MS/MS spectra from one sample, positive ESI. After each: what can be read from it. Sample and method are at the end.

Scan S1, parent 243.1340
strong (>30%): 120.0813 [C8H10N+] 127.0507 [C5H7N2O2+] 166.0893 197.1304 [C10H17N2O2+ loss of CH2O2]
medium (5-30%): 84.0445 [C4H6NO+] 86.0968 [C5H12N+] 98.0192 117.0539 [C5H9O3+] 118.0666 [C8H8N+] 129.1599 141.1035 [C7H13N2O+] 159.9732 166.0598 167.0871 185.1244 187.1062 [C8H15N2O3+ loss of C3H4O] 200.1528 207.1276 225.0939 229.1172 [C10H17N2O4+ loss of CH2] 234.1195 235.0870
Call: Tentative composition C11H19N2O4+. This scan alone may not settle the call. (p = 0.79). Eluted at 1.2 min.

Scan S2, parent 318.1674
strong (>30%): 86.0956 [C5H12N+] 143.1191 [C7H15N2O+] 147.0772 [C5H11N2O3+] 171.1141 [C8H15N2O2+] 173.1309 [C8H17N2O2+] 201.0894 [C8H13N2O4+] 201.1246 [C9H17N2O3+] 215.1417 [C10H19N2O3+] 219.1348 [C9H19N2O4+ loss of C4H5NO2] 229.1204 [C10H17N2O4+ loss of C3H7NO2] 300.1562 [C13H22N3O5+ loss of H2O] 316.1886 318.1678 [C13H24N3O6+ (precursor)]
medium (5-30%): 130.0481 157.1344 [C8H17N2O+] 159.0909 [C10H11N2+] 183.1164 197.1334 200.0998 205.0874 [C12H13O3+] 228.1374 [C10H18N3O3+ loss of C3H6O3] 243.1406
Call: Tentative composition C13H24N3O6+. This scan alone may not settle the call. (p = 0.74). Eluted at 1.2 min.
Possible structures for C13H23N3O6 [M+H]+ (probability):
- Ala-Glu-Val, CC(N)C(=O)NC(CCC(=O)O)C(=O)NC(C(=O)O)C(C)C: 9%
- Glu-Ala-Val, CC(NC(=O)C(N)CCC(=O)O)C(=O)NC(C(=O)O)C(C)C: 4%
- other: 87%

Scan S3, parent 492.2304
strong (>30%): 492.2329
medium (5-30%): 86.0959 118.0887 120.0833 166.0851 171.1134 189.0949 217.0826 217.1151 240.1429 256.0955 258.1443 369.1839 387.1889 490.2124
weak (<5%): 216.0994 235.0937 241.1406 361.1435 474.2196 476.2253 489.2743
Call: Candidate ion formulas, none certain: C25H32F2N3O5+ 0.21. Mass differences fit H2O to 474.2196. Fragments with one fitting formula: 86.0959 C5H12N+. Often a marker: 86.0959 (leucine or isoleucine immonium); isomers are possible. Eluted at 1.3 min.

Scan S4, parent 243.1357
strong (>30%): 120.0817 [C8H10N+] 127.0521 [C5H7N2O2+] 166.0879 [C9H12NO2+ loss of C2H7NO2]
medium (5-30%): 76.0378 [C2H6NO2+] 86.0831 86.0970 [C5H12N+] 106.0661 [C7H8N+] 117.0538 [C5H9O3+] 121.0862 130.0854 [C6H12NO2+] 134.0839 141.1015 [C7H13N2O+] 143.1203 149.0540 187.1107 197.1319 198.1325 209.1109 212.0931 [C10H14NO4+ loss of CH5N] 213.1214 229.1216 [C10H17N2O4+ loss of CH2] 243.1363 [C11H19N2O4+ (precursor)]
Call: Tentative composition C11H19N2O4+. This scan alone may not settle the call. (p = 0.78). Eluted at 1.2 min.

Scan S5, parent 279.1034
strong (>30%): 104.0518 [C4H10NS+] 120.0827 136.0775 [C8H10NO+] 150.0593 [C5H12NO2S+ (piece *NC(CCSC)C(=O)O)] 279.1045 [C10H19N2O5S+ (precursor)]
medium (5-30%): 84.0452 [C4H6NO+] 86.0944 97.0663 [C6H9O+] 116.0703 [C5H10NO2+] 119.0483 [C8H7O+] 129.1008 [C6H13N2O+] 133.0312 [C5H9O2S+ (piece *C(CCSC)C(=O)O)] 162.0245 166.0862 [C9H12NO2+] 169.0690 [C9H13OS+] 189.1241 [C8H17N2O3+ loss of C2H2O2S] 190.8970 243.0660 262.0752 [C10H16NO5S+ loss of NH3] 262.1022 271.1680 277.1349
Call: [M+H]+ of C10H18N2O5S, probably gamma-Glutamylmethionine, CSCCC(NC(=O)CCC(N)C(=O)O)C(=O)O. Class: Carboxylic acids and derivatives. This scan alone may not settle the call. (p = 0.70). Eluted at 1.1 min.
Possible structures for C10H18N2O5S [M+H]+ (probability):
- gamma-Glutamylmethionine, CSCCC(NC(=O)CCC(N)C(=O)O)C(=O)O: 70%
- other: 30%

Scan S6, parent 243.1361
strong (>30%): 120.0821 [C8H10N+] 166.0877 [C9H12NO2+ loss of C2H7NO2]
medium (5-30%): 84.0469 99.0464 123.0484 124.0817 127.0462 132.1059 138.0692 142.0890 142.9685 153.0261 164.0728 [C9H10NO2+ loss of C2H9NO2] 167.0946 183.1163 187.1087 [C8H15N2O3+ loss of C3H4O] 197.1324 207.0602 207.1078 212.0938 [C10H14NO4+ loss of CH5N] 215.0529 235.0010
Call: Tentative composition C11H19N2O4+. This scan alone may not settle the call. (p = 0.79). Eluted at 1.2 min.

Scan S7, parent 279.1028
strong (>30%): 120.0794 [C8H10N+] 133.0325 [C5H9O2S+] 136.0782 [C5H14NOS+] 150.0592 [C5H12NO2S+] 279.1038 [C10H19N2O5S+ (precursor)]
medium (5-30%): 79.0520 84.0465 [C4H6NO+] 104.0529 [C4H10NS+] 132.1000 137.0659 151.0660 152.0814 159.0927 203.1419 [C9H19N2O3+ loss of CO2S] 207.0613 [C10H11N2OS+ loss of H8O4] 216.0725 228.0667 231.1520 260.1369 262.0704 267.1137 271.1566
Call: [M+H]+ of C10H18N2O5S; best candidate, uncertain: gamma-Glutamylmethionine, CSCCC(NC(=O)CCC(N)C(=O)O)C(=O)O. Class: Carboxylic acids and derivatives. (p = 0.62). Eluted at 1.2 min.
Possible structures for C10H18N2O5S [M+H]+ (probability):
- gamma-Glutamylmethionine, CSCCC(NC(=O)CCC(N)C(=O)O)C(=O)O: 62%
- other: 38%

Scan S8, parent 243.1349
strong (>30%): 120.0809 [C8H10N+] 166.0867 [C9H12NO2+ loss of C2H7NO2]
medium (5-30%): 86.0951 [C5H12N+] 99.0431 [C5H7O2+] 117.0538 [C5H9O3+] 131.0512 [C9H7O+] 132.1004 143.1198 [C7H15N2O+] 152.0683 171.1152 [C8H15N2O2+ loss of C3H4O2] 175.1093 [C7H15N2O3+ loss of C4H4O] 179.1232 189.0673 191.0953 196.1397 197.1292 [C10H17N2O2+ loss of CH2O2] 212.0958 225.1219 [C11H17N2O3+ loss of H2O] 226.1465 227.1193 228.1337 229.1196 [C10H17N2O4+ loss of CH2]
Call: Tentative composition C11H19N2O4+. (p = 0.80). Eluted at 1.1 min.

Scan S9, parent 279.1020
strong (>30%): 120.0805 [C8H10N+] 136.0776 [C8H10NO+] 150.0608 279.1036 [C10H19N2O5S+ (precursor)]
medium (5-30%): 83.0846 [C6H11+] 91.0563 104.0526 [C4H10NS+] 122.0636 [C4H12NOS+] 133.0317 [C5H9O2S+] 133.1067 [C7H17S+] 137.0829 148.0642 152.1109 184.0264 [C4H10NO5S+ loss of C6H9N] 213.1013 216.0658 242.1082 242.1520 245.2258 260.1442 263.0824 268.1064
Call: Composition C10H19N2O5S+; not identified further. This scan alone may not settle the call. (p = 0.97). Eluted at 1.3 min.

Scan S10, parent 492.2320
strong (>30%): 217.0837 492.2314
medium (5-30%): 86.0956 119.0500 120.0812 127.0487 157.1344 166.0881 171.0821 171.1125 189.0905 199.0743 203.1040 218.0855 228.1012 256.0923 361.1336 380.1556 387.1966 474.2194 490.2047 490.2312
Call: Mass differences fit H2O to 474.2194. Fragments with one fitting formula: 86.0956 C5H12N+. Often a marker: 86.0956 (leucine or isoleucine immonium); isomers are possible. Eluted at 1.2 min.

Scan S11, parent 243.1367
strong (>30%): 120.0806 [C8H10N+] 166.0863 [C9H12NO2+ loss of C2H7NO2]
medium (5-30%): 84.0442 [C4H6NO+] 86.0948 [C5H12N+] 87.0561 [C3H7N2O+] 102.0542 [C4H8NO2+] 114.0560 [C5H8NO2+] 115.0757 [C6H11O2+] 118.0851 [C5H12NO2+] 121.0840 127.0496 [C5H7N2O2+] 129.9789 141.1063 143.1202 [C7H15N2O+] 155.1188 [C8H15N2O+ loss of C3H4O3] 196.9967 199.9673 211.1168 212.0891 226.0822 226.1874 229.1769
Call: Tentative composition C11H19N2O4+. This scan alone may not settle the call. (p = 0.77). Eluted at 1.2 min.

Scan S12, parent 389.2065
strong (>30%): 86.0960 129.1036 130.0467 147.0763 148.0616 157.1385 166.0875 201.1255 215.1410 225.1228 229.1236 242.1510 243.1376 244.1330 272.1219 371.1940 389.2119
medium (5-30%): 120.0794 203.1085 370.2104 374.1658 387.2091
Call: Candidate ion formulas, none certain: C21H29N2O5+ 0.73. The first would be C21H28N2O5 as [M+H]+. If C21H29N2O5+: main product ions: 371.1940 C21H27N2O4+, 244.1330 C15H18NO2+, 229.1236 C15H17O2+, 225.1228 C11H17N2O3+, 215.1410 C10H19N2O3+, 203.1085 C13H15O2+, 201.1255 C9H17N2O3+, 166.0875 C9H12NO2+, 148.0616 C5H10NO4+, 147.0763 C5H11N2O3+, 129.1036 C6H13N2O+, 86.0960 C5H12N+. Mass differences fit H2O to 371.1940. Eluted at 1.2 min.

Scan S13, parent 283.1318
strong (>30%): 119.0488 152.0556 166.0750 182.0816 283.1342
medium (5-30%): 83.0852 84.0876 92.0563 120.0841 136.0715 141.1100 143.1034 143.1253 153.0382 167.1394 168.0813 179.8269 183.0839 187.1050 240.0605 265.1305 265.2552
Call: Fragments with one fitting formula: 83.0852 C6H11+. Eluted at 1.2 min.

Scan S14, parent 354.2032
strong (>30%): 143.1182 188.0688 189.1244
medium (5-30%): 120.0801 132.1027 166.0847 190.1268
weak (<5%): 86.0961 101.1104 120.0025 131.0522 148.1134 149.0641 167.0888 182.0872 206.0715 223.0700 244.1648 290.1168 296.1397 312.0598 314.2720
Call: Candidate ion formulas, none certain: C17H28N3O5+ 0.15. Eluted at 1.2 min.

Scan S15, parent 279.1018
strong (>30%): 104.0528 [C4H10NS+] 120.0820 [C8H10N+] 133.0315 [C5H9O2S+ (piece *C(CCSC)C(=O)O)] 150.0609 279.1012 [C10H19N2O5S+ (precursor)]
medium (5-30%): 95.0853 [C7H11+] 112.0280 127.1229 [C7H15N2+] 129.1012 [C6H13N2O+] 130.0533 137.0778 158.0961 166.0883 203.1434 205.1104 210.1171 223.1387 231.0701 244.1344 262.1119 263.0764 275.8584
Call: [M+H]+ of C10H18N2O5S, probably gamma-Glutamylmethionine, CSCCC(NC(=O)CCC(N)C(=O)O)C(=O)O. Class: Carboxylic acids and derivatives. This scan alone may not settle the call. (p = 0.73). Eluted at 1.2 min.
Possible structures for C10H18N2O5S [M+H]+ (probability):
- gamma-Glutamylmethionine, CSCCC(NC(=O)CCC(N)C(=O)O)C(=O)O: 73%
- other: 27%

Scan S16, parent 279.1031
strong (>30%): 104.0534 [C4H10NS+] 120.0829 136.0768 [C8H10NO+] 150.0581 [C5H12NO2S+ (piece *NC(CCSC)C(=O)O)] 279.1017 [C10H19N2O5S+ (precursor)]
medium (5-30%): 86.0945 110.0735 120.0579 129.1040 [C6H13N2O+] 130.0549 133.0309 [C5H9O2S+ (piece *C(CCSC)C(=O)O)] 166.0899 [C6H16NO2S+] 167.1009 172.0726 181.0282 [C4H9N2O4S+ loss of C6H10O] 185.0758 [C8H13N2OS+ loss of C2H6O4] 203.1408 [C9H19N2O3+ loss of CO2S] 207.0632 234.1136 257.2473 262.0711 264.1225
Call: [M+H]+ of C10H18N2O5S, probably gamma-Glutamylmethionine, CSCCC(NC(=O)CCC(N)C(=O)O)C(=O)O. Class: Carboxylic acids and derivatives. This scan alone may not settle the call. (p = 0.73). Eluted at 1.1 min.
Possible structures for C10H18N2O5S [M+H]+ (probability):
- gamma-Glutamylmethionine, CSCCC(NC(=O)CCC(N)C(=O)O)C(=O)O: 73%
- other: 27%

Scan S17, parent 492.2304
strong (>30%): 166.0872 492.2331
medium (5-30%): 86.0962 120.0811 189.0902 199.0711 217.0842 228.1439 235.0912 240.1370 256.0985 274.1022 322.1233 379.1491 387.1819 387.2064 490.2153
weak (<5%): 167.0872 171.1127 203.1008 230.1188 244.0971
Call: Fragments with one fitting formula: 86.0962 C5H12N+. Often a marker: 86.0962 (leucine or isoleucine immonium); isomers are possible. Eluted at 1.2 min.

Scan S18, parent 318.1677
strong (>30%): 143.1203 [C7H15N2O+] 147.0765 [C5H11N2O3+] 201.1251 [C9H17N2O3+] 215.1423 [C10H19N2O3+] 229.1206 [C10H17N2O4+ loss of C3H7NO2] 316.1889 318.1645 [C13H24N3O6+ (precursor)]
medium (5-30%): 86.0965 [C5H12N+] 130.0507 [C5H8NO3+] 130.0653 [C9H8N+] 156.0759 [C6H10N3O2+] 171.1121 [C8H15N2O2+] 200.1041 [C8H14N3O3+] 201.0864 [C8H13N2O4+] 204.0989 [C7H14N3O4+] 217.1238 228.1371 [C10H18N3O3+ loss of C3H6O3] 242.1476 243.1394 299.1698 300.1630 302.1052
Call: Tentative composition C13H24N3O6+. This scan alone may not settle the call. (p = 0.68). Eluted at 1.2 min.

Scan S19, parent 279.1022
strong (>30%): 104.0555 120.0819 [C8H10N+] 136.0756 [C8H10NO+] 150.0603 [C5H12NO2S+ (piece *NC(CCSC)C(=O)O)] 279.1033 [C10H19N2O5S+ (precursor)]
medium (5-30%): 83.0860 [C6H11+] 114.0564 [C5H8NO2+] 130.0467 130.0915 133.0321 [C5H9O2S+ (piece *C(CCSC)C(=O)O)] 137.0782 139.0739 151.0598 166.0897 [C6H16NO2S+] 182.0822 [C9H12NO3+ loss of CH7NO2S] 193.1597 205.1026 [C8H17N2O2S+ loss of C2H2O3] 216.0688 [C9H14NO3S+ loss of CH5NO2] 216.1032 217.1564 260.1573 271.1558
Call: [M+H]+ of C10H18N2O5S, probably gamma-Glutamylmethionine, CSCCC(NC(=O)CCC(N)C(=O)O)C(=O)O. Class: Carboxylic acids and derivatives. This scan alone may not settle the call. (p = 0.73). Eluted at 1.2 min.
Possible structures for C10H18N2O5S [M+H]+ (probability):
- gamma-Glutamylmethionine, CSCCC(NC(=O)CCC(N)C(=O)O)C(=O)O: 73%
- other: 27%

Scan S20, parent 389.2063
strong (>30%): 86.0955 [C5H12N+] 120.0817 [C8H10N+] 147.0784 [C5H11N2O3+] 166.0873 [C9H12NO2+] 225.1225 242.1540 370.2100 389.2066 [C16H29N4O7+ (precursor)]
medium (5-30%): 84.0799 [C5H10N+] 102.0576 145.0659 [C10H9O+] 148.0703 [C4H10N3O3+] 164.1136 203.1423 214.1590 [C15H20N+] 215.1418 223.1140 243.1369 244.1491 258.1078 [C10H16N3O5+] 331.2242 371.1982
Call: Tentative composition C16H29N4O7+. This spectrum alone may not be enough to confirm it. (p = 0.57). Eluted at 1.2 min.

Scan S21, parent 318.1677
strong (>30%): 86.0959 [C5H12N+] 130.0501 [C5H8NO3+] 143.1188 [C7H15N2O+] 147.0790 159.0941 [C10H11N2+] 173.1295 [C8H17N2O2+] 189.1249 [C8H17N2O3+] 201.0897 201.1241 [C9H17N2O3+] 229.1185 [C10H17N2O4+ loss of C3H7NO2] 243.1332 [C11H19N2O4+ loss of C2H5NO2] 316.1881 318.1696 [C13H24N3O6+ (precursor)]
medium (5-30%): 102.0537 [C4H8NO2+] 116.0677 155.0811 [C7H11N2O2+] 187.0720 [C7H11N2O4+] 200.1041 [C8H14N3O3+] 202.0780 215.1391 [C10H19N2O3+] 228.1384 299.1700
Call: Tentative composition C13H24N3O6+. This scan alone may not settle the call. (p = 0.62). Eluted at 1.1 min.

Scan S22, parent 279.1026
strong (>30%): 104.0535 [C4H10NS+] 120.0812 [C8H10N+] 130.0504 [C5H8NO3+] 133.0329 [C5H9O2S+] 136.0770 [C8H10NO+] 150.0610 216.0713 [C9H14NO3S+ loss of CH5NO2] 279.1038 [C10H19N2O5S+ (precursor)]
medium (5-30%): 87.0285 [C4H7S+] 116.0738 133.0129 152.0628 156.0785 168.0716 181.0510 [C9H9O4+ loss of CH10N2OS] 186.9693 196.1370 203.1188 213.1365 214.1515 220.1104 263.2365
Call: [M+H]+ of C10H18N2O5S; best candidate, uncertain: gamma-Glutamylmethionine, CSCCC(NC(=O)CCC(N)C(=O)O)C(=O)O. Class: Carboxylic acids and derivatives. This scan alone may not settle the call. (p = 0.52). Eluted at 1.3 min.
Possible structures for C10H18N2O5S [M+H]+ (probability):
- gamma-Glutamylmethionine, CSCCC(NC(=O)CCC(N)C(=O)O)C(=O)O: 52%
- other: 48%

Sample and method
Organism: Mus musculus
Instrument: maXis
Study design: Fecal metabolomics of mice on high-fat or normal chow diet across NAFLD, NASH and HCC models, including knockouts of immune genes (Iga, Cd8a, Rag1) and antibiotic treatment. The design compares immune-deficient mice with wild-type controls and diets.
Material: feces
Antibiotics: none
Method: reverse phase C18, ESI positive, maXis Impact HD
Strain: C57Bl/6
Health: SI, NASH, obese
Extract: ethanol-water (9:1)
Time: 11 months
Treatment: high-fat diet
Data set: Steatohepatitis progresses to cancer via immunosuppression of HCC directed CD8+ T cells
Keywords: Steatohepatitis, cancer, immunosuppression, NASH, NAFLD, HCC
